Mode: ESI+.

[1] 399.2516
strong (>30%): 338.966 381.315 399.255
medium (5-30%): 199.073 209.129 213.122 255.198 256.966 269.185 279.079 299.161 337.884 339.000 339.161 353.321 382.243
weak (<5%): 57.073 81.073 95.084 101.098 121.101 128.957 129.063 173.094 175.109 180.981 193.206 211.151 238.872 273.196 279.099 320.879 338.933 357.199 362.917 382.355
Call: Ion formula probably C18H40O7P+. Elutes at 12.1 min.

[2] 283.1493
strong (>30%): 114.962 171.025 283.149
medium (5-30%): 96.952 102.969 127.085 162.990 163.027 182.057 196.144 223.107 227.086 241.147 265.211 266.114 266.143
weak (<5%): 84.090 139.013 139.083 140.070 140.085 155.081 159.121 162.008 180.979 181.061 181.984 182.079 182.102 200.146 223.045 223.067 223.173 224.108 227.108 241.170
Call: Ion formula probably C12H28O3PS+. Likely class: Organic phosphoric acids and derivatives. (p = 0.63). Elutes at 12.8 min.
Assigned peaks: 114.962 H4O3PS+; 171.025 C4H12O3PS+; 227.086 C8H20O3PS+; 283.149 C12H28O3PS+ (precursor)

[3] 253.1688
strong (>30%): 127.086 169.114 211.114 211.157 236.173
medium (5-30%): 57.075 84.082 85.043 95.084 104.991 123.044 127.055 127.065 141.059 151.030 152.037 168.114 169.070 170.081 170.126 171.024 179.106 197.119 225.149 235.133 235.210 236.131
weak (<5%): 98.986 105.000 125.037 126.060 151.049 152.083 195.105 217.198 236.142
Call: Losses from the precursor: C2H2O to 211.157. By mass alone: 127.055 C10H7+. Formula: undetermined. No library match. Elutes at 13.2 min.

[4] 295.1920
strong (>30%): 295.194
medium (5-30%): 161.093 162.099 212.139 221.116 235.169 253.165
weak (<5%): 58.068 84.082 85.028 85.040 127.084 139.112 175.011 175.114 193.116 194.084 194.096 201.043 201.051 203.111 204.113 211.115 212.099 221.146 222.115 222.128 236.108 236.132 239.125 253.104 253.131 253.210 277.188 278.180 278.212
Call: By mass alone: 85.040 C3H5N2O+, 85.028 C4H5O2+. Formula: undetermined. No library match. Elutes at 13.4 min.

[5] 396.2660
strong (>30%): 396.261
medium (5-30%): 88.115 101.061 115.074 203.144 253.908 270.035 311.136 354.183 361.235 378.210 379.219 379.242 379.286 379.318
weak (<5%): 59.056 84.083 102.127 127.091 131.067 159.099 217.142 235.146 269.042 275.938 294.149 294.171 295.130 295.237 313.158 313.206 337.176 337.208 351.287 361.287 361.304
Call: By mass alone: 102.127 C6H16N+. Formula: undetermined. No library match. Elutes at 13.4 min.

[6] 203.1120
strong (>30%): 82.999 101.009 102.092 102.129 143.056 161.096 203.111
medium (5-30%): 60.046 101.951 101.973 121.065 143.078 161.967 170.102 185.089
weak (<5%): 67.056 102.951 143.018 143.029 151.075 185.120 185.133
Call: Formula: undetermined. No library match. Elutes at 13.7 min.

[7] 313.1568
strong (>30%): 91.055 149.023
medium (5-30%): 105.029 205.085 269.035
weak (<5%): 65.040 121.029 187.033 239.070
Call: By mass alone: 91.055 C7H7+. Often a marker: 91.055 (benzyl or tropylium); isomers are possible. Candidate ion formulas, none certain: C16H26O4P+, score 0.51; C18H21N2O3+, score 0.26. If right, neutral C16H25O4P, [M+H]+. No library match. Elutes at 14.5 min.

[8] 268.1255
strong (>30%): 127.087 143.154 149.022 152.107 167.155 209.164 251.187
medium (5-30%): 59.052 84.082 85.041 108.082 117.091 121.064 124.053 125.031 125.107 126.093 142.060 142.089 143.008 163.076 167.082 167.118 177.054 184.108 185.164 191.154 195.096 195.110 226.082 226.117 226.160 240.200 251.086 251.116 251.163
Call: By mass alone: 167.118 C9H15N2O+, 143.154 C8H19N2+, 142.060 C5H8N3O2+, 125.107 C7H13N2+, 117.091 C6H13O2+, 85.041 C3H5N2O+. Formula: undetermined. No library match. Elutes at 14.6 min.

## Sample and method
Source: Homo sapiens
Material: plasma
Data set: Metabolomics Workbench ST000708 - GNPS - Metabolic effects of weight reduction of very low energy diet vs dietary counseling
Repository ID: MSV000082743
